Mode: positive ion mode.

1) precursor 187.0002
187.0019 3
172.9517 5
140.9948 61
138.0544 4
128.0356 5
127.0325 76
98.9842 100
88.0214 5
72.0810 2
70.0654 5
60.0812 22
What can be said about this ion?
Likely formula C3H7O7P ([M+H]+, ion C3H8O7P+). RT 0.3 min.
Peak formulas, by exact mass: 98.9842 = H4O4P+ loss of C3H4O3; 140.9948 = C2H6O5P+ loss of CH2O2; 187.0019 = C3H8O7P+ (precursor)
Structure candidates for C3H7O7P [M+H]+, most likely first: 3-phosphoglyceric acid, O=C(O)C(O)COP(=O)(O)O, p=0.43; 2-phosphoglyceric acid, O=C(O)C(CO)OP(=O)(O)O, p=0.19; 2-hydroxy-2-phosphonooxypropanoic acid, CC(O)(OP(=O)(O)O)C(=O)O, p=0.03; not listed, p=0.35

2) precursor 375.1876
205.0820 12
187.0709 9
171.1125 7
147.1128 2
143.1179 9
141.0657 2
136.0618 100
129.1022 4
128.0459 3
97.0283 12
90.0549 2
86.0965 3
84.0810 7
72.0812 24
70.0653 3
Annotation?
Tentative composition C15H27N4O7+. This ion alone may not settle the call. RT 0.4 min.

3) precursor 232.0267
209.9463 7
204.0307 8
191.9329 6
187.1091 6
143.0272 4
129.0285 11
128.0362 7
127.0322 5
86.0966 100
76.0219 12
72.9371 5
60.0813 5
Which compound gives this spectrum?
Reads as inorganic or metal-containing ion. This scan alone may not settle the call. RT 0.4 min.

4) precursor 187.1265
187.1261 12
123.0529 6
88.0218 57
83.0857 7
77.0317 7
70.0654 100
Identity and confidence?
Likely formula C9H18N2S ([M+H]+, ion C9H19N2S+). RT 2.2 min.
Peak formulas, by exact mass: 70.0654 = C4H8N+ loss of C5H11NS; 83.0857 = C6H11+ loss of C3H8N2S; 88.0218 = C3H6NS+ loss of C6H13N; 187.1261 = C9H19N2S+ (precursor)

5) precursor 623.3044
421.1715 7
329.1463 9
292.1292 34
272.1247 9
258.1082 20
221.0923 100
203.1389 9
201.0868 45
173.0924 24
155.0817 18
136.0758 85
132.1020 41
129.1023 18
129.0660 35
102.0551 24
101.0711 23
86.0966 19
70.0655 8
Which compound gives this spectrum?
Likely formula C28H42N6O10 ([M+H]+, ion C28H43N6O10+). RT 2.6 min.
Peak formulas, by exact mass: 70.0655 = C4H8N+; 86.0966 = C5H12N+; 101.0711 = C4H9N2O+; 102.0551 = C4H8NO2+; 129.0660 = C5H9N2O2+; 129.1023 = C6H13N2O+; 132.1020 = C6H14NO2+; 136.0758 = C8H10NO+; 155.0817 = C7H11N2O2+; 173.0924 = C7H13N2O3+; 201.0868 = C8H13N2O4+; 203.1389 = C9H19N2O3+; 221.0923 = C11H13N2O3+; 258.1082 = C10H16N3O5+; 272.1247 = C11H18N3O5+; 292.1292 = C14H18N3O4+; 329.1463 = C13H21N4O6+; 421.1715 = C19H25N4O7+

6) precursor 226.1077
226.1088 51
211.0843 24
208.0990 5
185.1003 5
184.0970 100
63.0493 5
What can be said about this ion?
Likely formula C11H15NO4 ([M+H]+, ion C11H16NO4+). RT 2.9 min.
Peak formulas, by exact mass: 184.0970 = C9H14NO3+ loss of C2H2O; 211.0843 = C10H13NO4+•; 226.1088 = C11H16NO4+ (precursor)
Structure candidates for C11H15NO4 [M+H]+, most likely first: N-(3,4,5-trimethoxyphenyl)acetamide, COc1cc(NC(C)=O)cc(OC)c1OC, p=0.18; 1-(2-amino-3,4,5-trimethoxyphenyl)ethanone, COc1cc(C(C)=O)c(N)c(OC)c1OC, p=0.16; not listed, p=0.66

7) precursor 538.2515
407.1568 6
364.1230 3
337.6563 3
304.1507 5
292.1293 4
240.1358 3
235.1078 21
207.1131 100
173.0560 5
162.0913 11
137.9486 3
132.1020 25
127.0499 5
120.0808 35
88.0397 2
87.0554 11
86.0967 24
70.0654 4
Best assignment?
Likely formula C24H35N5O9 ([M+H]+, ion C24H36N5O9+). RT 3.0 min.
Peak formulas, by exact mass: 70.0654 = C4H8N+; 86.0967 = C5H12N+; 87.0554 = C3H7N2O+; 120.0808 = C8H10N+; 127.0499 = C5H7N2O2+; 132.1020 = C6H14NO2+; 162.0913 = C10H12NO+; 173.0560 = C6H9N2O4+; 207.1131 = C11H15N2O2+; 235.1078 = C12H15N2O3+; 304.1507 = C12H22N3O6+; 407.1568 = C18H23N4O7+ loss of C6H13NO2

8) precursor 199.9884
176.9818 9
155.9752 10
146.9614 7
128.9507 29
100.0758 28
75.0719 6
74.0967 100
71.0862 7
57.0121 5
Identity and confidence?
Reads as inorganic or metal-containing ion. This scan alone may not settle the call. RT 3.0 min.

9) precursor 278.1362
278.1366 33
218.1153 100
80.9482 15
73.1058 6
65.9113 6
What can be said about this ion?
Tentative composition C13H21NNaO4+. RT 3.3 min.
Peak formulas, by exact mass: 218.1153 = C11H17NNaO2+ loss of C2H4O2; 278.1366 = C13H21NNaO4+ (precursor)

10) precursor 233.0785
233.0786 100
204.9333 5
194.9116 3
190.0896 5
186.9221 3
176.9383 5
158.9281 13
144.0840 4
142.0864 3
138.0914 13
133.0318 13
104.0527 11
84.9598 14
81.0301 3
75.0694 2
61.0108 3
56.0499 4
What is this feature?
Reads as inorganic or metal-containing ion. This scan alone may not settle the call. RT 3.4 min.

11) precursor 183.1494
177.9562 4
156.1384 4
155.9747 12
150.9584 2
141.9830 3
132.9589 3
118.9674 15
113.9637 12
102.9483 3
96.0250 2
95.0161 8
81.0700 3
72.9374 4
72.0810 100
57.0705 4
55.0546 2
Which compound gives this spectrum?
Tentative composition C10H19N2O+. This ion alone may not settle the call. RT 3.4 min.
Peak formulas, by exact mass: 57.0705 = C4H9+ loss of C6H10N2O; 72.0810 = C4H10N+ loss of C6H9NO

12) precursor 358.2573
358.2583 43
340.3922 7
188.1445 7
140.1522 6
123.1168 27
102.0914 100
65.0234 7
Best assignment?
Low-mass fragments fit 123.1168 C9H15+, 102.0914 C5H12NO+. Formula candidates: C19H36NO5+ (score 0.10, explains 70%). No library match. RT 3.6 min.

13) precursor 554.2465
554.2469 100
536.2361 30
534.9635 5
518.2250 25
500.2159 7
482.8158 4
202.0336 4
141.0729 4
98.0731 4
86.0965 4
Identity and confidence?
Mass differences fit H2O to 536.2361, 2 H2O to 518.2250, 3 H2O to 500.2159. Low-mass fragments fit 86.0965 C5H12N+. No formula scored well. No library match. RT 3.8 min.

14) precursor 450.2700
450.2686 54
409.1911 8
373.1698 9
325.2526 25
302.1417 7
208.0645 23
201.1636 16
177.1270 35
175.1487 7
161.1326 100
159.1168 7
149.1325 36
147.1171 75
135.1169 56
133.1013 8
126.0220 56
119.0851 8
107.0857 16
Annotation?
Tentatively CC(CC(=O)NCCS(=O)(=O)O)C1CCC2C3C(O)CC4CC(O)CCC4(C)C3CCC12C or a related isomer (C25H43NO6S, [M+H-2H2O]+). Likely class: Steroids and steroid derivatives. RT 3.9 min.
Peak formulas, by exact mass: 107.0857 = C8H11+; 119.0851 = C9H11+; 126.0220 = C2H8NO3S+; 133.1013 = C10H13+; 135.1169 = C10H15+; 147.1171 = C11H15+; 149.1325 = C11H17+; 159.1168 = C12H15+; 161.1326 = C12H17+; 175.1487 = C13H19+; 177.1270 = C12H17O+; 201.1636 = C15H21+; 208.0645 = C7H14NO4S+; 302.1417 = C14H24NO4S+ loss of C11H16; 325.2526 = C23H33O+ loss of C2H7NO3S; 450.2686 = C25H40NO4S+ (precursor)

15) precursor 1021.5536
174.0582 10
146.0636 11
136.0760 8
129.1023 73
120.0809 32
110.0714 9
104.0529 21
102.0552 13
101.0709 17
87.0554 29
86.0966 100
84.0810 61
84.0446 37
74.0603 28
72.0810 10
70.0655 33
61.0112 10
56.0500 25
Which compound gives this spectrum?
Low-mass fragments fit 136.0760 C8H10NO+, 129.1023 C6H13N2O+, 120.0809 C8H10N+, 110.0714 C5H8N3+, 102.0552 C4H8NO2+, 101.0709 C4H9N2O+, 87.0554 C3H7N2O+, 86.0966 C5H12N+, 84.0810 C5H10N+, 84.0446 C4H6NO+, 74.0603 C3H8NO+, 72.0810 C4H10N+, 70.0655 C4H8N+, 56.0500 C3H6N+. Possible markers: 120.0809 (phenylalanine immonium), 86.0966 (leucine or isoleucine immonium), 84.0810 (lysine or pipecolate immonium). No formula scored well. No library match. RT 4.1 min.

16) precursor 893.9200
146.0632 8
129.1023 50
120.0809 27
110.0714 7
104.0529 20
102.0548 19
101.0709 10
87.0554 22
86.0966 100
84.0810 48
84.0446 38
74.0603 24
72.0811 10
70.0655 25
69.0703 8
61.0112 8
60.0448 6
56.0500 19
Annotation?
Low-mass fragments fit 129.1023 C6H13N2O+, 120.0809 C8H10N+, 110.0714 C5H8N3+, 102.0548 C4H8NO2+, 101.0709 C4H9N2O+, 87.0554 C3H7N2O+, 86.0966 C5H12N+, 84.0810 C5H10N+, 84.0446 C4H6NO+, 74.0603 C3H8NO+, 72.0811 C4H10N+, 70.0655 C4H8N+, 69.0703 C5H9+, 60.0448 C2H6NO+, 56.0500 C3H6N+. Possible markers: 120.0809 (phenylalanine immonium), 86.0966 (leucine or isoleucine immonium), 84.0810 (lysine or pipecolate immonium). No formula scored well. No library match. RT 4.1 min.

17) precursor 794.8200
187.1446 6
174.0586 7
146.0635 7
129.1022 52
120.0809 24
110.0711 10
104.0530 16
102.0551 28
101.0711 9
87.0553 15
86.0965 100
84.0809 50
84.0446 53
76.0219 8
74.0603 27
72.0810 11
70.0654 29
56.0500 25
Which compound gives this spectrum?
Low-mass fragments fit 129.1022 C6H13N2O+, 120.0809 C8H10N+, 110.0711 C5H8N3+, 102.0551 C4H8NO2+, 101.0711 C4H9N2O+, 87.0553 C3H7N2O+, 86.0965 C5H12N+, 84.0809 C5H10N+, 84.0446 C4H6NO+, 74.0603 C3H8NO+, 72.0810 C4H10N+, 70.0654 C4H8N+, 56.0500 C3H6N+. Possible markers: 120.0809 (phenylalanine immonium), 86.0965 (leucine or isoleucine immonium), 84.0809 (lysine or pipecolate immonium). No formula scored well. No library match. RT 4.2 min.

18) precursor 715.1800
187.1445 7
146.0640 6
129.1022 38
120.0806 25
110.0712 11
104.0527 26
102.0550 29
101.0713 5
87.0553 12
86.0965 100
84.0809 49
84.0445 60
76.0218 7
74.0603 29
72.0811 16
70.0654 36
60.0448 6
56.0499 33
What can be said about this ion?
Low-mass fragments fit 129.1022 C6H13N2O+, 120.0806 C8H10N+, 110.0712 C5H8N3+, 102.0550 C4H8NO2+, 101.0713 C4H9N2O+, 87.0553 C3H7N2O+, 86.0965 C5H12N+, 84.0809 C5H10N+, 84.0445 C4H6NO+, 74.0603 C3H8NO+, 72.0811 C4H10N+, 70.0654 C4H8N+, 60.0448 C2H6NO+, 56.0499 C3H6N+. Possible markers: 120.0806 (phenylalanine immonium), 86.0965 (leucine or isoleucine immonium), 84.0809 (lysine or pipecolate immonium). No formula scored well. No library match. RT 4.2 min.

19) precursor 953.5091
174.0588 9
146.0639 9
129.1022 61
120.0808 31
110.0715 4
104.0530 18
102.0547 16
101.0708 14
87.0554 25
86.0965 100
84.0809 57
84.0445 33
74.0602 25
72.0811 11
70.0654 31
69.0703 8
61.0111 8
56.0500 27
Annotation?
Low-mass fragments fit 129.1022 C6H13N2O+, 120.0808 C8H10N+, 102.0547 C4H8NO2+, 101.0708 C4H9N2O+, 87.0554 C3H7N2O+, 86.0965 C5H12N+, 84.0809 C5H10N+, 84.0445 C4H6NO+, 74.0602 C3H8NO+, 72.0811 C4H10N+, 70.0654 C4H8N+, 69.0703 C5H9+, 56.0500 C3H6N+. Possible markers: 120.0808 (phenylalanine immonium), 86.0965 (leucine or isoleucine immonium), 84.0809 (lysine or pipecolate immonium). No formula scored well. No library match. RT 4.2 min.

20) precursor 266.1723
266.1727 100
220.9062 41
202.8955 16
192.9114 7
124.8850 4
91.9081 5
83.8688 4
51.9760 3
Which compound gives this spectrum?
Reads as inorganic or metal-containing ion. RT 4.3 min.

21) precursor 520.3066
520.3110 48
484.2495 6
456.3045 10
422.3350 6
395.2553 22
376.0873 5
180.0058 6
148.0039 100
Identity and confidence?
Tentative composition C27H47NNaO5S+. This scan alone may not settle the call. RT 4.3 min.
Structure candidates for C27H47NO5S [M+Na]+, most likely first: CC(CCCC(=O)NCCS(=O)(=O)O)C1CCC2C3CCC4CC(O)CCC4(C)C3CCC12C (in silico), p=0.04; CC1CCC2(C)C(C1)CC(O)C1C2CCC2(C)C(C(C)CCC(=O)NCCS(=O)(=O)O)CCC12, p=0.04; CC(CCC(=O)NCCS(=O)(=O)O)C1CCC2C3CC(C)C4CC(O)CCC4(C)C3CCC12C, p=0.03; CC(CC(C)C1CCC2C3CCC4CC(O)CCC4(C)C3CCC12C)C(=O)NCCS(=O)(=O)O, p=0.03; not listed, p=0.86

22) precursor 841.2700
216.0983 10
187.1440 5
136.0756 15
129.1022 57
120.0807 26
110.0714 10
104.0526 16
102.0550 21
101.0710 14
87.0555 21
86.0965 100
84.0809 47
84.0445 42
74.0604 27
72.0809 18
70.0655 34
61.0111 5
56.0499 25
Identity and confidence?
Low-mass fragments fit 136.0756 C8H10NO+, 129.1022 C6H13N2O+, 120.0807 C8H10N+, 110.0714 C5H8N3+, 102.0550 C4H8NO2+, 101.0710 C4H9N2O+, 87.0555 C3H7N2O+, 86.0965 C5H12N+, 84.0809 C5H10N+, 84.0445 C4H6NO+, 74.0604 C3H8NO+, 72.0809 C4H10N+, 70.0655 C4H8N+, 56.0499 C3H6N+. Possible markers: 136.0756 (tyrosine immonium), 120.0807 (phenylalanine immonium), 86.0965 (leucine or isoleucine immonium). No formula scored well. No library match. RT 4.4 min.

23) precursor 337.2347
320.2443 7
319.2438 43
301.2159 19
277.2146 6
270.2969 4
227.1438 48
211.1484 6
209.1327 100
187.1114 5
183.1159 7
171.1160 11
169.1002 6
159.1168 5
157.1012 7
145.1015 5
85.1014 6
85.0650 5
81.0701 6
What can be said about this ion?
Low-mass fragments fit 85.1014 C6H13+, 81.0701 C6H9+. No formula scored well. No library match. RT 4.4 min.

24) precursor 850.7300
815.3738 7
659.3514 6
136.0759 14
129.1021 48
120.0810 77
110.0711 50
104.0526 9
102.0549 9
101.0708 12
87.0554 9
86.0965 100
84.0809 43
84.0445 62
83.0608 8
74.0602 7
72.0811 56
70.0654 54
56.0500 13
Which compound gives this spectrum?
Low-mass fragments fit 136.0759 C8H10NO+, 120.0810 C8H10N+, 110.0711 C5H8N3+, 102.0549 C4H8NO2+, 101.0708 C4H9N2O+, 87.0554 C3H7N2O+, 86.0965 C5H12N+, 84.0809 C5H10N+, 84.0445 C4H6NO+, 83.0608 C4H7N2+, 74.0602 C3H8NO+, 72.0811 C4H10N+, 70.0654 C4H8N+, 56.0500 C3H6N+. Possible markers: 120.0810 (phenylalanine immonium), 110.0711 (histidine immonium), 86.0965 (leucine or isoleucine immonium). No formula scored well. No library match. RT 4.4 min.

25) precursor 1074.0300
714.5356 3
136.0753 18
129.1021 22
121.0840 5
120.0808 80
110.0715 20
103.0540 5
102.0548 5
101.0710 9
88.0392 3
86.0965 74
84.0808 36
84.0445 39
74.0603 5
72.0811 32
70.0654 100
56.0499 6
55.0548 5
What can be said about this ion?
Low-mass fragments fit 120.0808 C8H10N+, 102.0548 C4H8NO2+, 101.0710 C4H9N2O+, 86.0965 C5H12N+, 84.0808 C5H10N+, 84.0445 C4H6NO+, 74.0603 C3H8NO+, 72.0811 C4H10N+, 70.0654 C4H8N+, 56.0499 C3H6N+. Possible markers: 120.0808 (phenylalanine immonium), 86.0965 (leucine or isoleucine immonium), 84.0808 (lysine or pipecolate immonium). No formula scored well. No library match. RT 4.5 min.

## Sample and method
Species: Mus musculus
MS platform: Q Exactive
Preparation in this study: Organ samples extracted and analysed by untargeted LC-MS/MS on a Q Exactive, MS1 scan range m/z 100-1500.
Material: lung
Sex: female
Dataset: ABX 3D Mouse Plates 22-28
Tags: 3DMouse
Repository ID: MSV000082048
